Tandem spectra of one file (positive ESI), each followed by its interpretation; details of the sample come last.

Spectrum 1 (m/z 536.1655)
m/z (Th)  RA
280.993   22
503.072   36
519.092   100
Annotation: Likely siloxane background ion. This scan alone may not settle the call. Retention time: 468 s.

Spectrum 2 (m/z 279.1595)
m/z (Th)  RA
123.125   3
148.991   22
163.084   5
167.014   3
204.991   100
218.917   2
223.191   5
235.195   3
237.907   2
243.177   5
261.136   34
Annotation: Ion formula C16H23O4+; adduct and structure open. This scan alone may not settle the call. Much of the strong signal is not assigned to this ion. Retention time: 476 s.

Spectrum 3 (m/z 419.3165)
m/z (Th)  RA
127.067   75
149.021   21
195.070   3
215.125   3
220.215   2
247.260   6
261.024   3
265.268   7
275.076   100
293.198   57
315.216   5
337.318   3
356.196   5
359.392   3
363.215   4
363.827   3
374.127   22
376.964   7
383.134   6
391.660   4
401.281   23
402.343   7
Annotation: Ion formula probably C26H43O4+. This scan alone may not settle the call. Much of the strong signal is not assigned to this ion. Retention time: 443 s.

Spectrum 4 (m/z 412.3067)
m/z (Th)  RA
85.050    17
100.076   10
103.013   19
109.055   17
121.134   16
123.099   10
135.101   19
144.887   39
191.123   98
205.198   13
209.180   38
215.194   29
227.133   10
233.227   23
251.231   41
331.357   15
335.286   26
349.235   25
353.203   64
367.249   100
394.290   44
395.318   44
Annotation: Mass differences fit C2H7N to 367.249. Low-mass fragments fit 100.076 C5H10NO+. Retention time: 505 s.

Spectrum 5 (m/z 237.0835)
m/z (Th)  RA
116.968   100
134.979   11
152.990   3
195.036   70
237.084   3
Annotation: Probably not a sample metabolite as such: calcium adduct ion, CaC8H21O3S+. Retention time: 451 s.

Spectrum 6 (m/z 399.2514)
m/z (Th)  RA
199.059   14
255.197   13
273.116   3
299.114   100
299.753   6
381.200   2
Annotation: Ion formula C18H40O7P+; adduct and structure open. This scan alone may not settle the call. Much of the strong signal is not assigned to this ion. Retention time: 472 s.

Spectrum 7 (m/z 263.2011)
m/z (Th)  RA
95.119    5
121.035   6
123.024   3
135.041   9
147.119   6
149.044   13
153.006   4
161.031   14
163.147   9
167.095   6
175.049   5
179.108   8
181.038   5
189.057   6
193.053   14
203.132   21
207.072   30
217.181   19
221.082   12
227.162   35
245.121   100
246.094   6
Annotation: Ion formula probably C17H27O2+. This scan alone may not settle the call. Much of the strong signal is not assigned to this ion. Retention time: 453 s.

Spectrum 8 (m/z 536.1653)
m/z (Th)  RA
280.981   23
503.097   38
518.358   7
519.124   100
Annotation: Likely siloxane background ion. This scan alone may not settle the call. Retention time: 532 s.

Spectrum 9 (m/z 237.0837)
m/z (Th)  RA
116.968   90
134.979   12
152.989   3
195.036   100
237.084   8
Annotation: Probably not a sample metabolite as such: calcium adduct ion, CaC8H21O3S+. Retention time: 514 s.

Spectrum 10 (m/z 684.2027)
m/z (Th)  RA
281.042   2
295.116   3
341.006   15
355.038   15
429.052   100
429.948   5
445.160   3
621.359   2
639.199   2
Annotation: Likely siloxane background ion. This scan alone may not settle the call. Retention time: 500 s.

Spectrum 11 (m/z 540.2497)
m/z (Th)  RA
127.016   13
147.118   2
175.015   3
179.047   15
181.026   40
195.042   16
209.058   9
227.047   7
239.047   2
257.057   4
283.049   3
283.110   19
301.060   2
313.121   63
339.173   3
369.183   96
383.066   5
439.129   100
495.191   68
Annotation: Mass differences fit C2H7N to 495.191. Ranked ion formulas (unconfirmed): C23H44NO9P2+, score 0.10. Retention time: 516 s.

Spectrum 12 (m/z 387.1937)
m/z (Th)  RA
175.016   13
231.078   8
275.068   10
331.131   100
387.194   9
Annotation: Mass differences fit C4H8 to 331.131. Ranked ion formulas (unconfirmed): C19H32O6P+, score 0.40. Retention time: 493 s.

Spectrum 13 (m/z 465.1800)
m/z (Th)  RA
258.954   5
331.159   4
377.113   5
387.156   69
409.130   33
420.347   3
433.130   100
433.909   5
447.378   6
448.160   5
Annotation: Ranked ion formulas (unconfirmed): C21H29N4O6S+, score 0.22. Retention time: 488 s.

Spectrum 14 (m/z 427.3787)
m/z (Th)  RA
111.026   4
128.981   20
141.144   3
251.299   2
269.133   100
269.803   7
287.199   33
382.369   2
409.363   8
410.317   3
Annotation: Ion formula C26H51O4+; adduct and structure open. This scan alone may not settle the call. Much of the strong signal is not assigned to this ion. Retention time: 454 s.

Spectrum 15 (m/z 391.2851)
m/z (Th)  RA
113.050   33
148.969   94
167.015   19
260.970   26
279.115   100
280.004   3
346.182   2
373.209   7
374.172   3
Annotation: Ion formula probably C24H39O4+. This scan alone may not settle the call. Much of the strong signal is not assigned to this ion. Retention time: 449 s.

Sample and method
Source: Mus musculus
Instrument: LTQ Orbitrap Velos
Material: lung
Time: 1 days
Method: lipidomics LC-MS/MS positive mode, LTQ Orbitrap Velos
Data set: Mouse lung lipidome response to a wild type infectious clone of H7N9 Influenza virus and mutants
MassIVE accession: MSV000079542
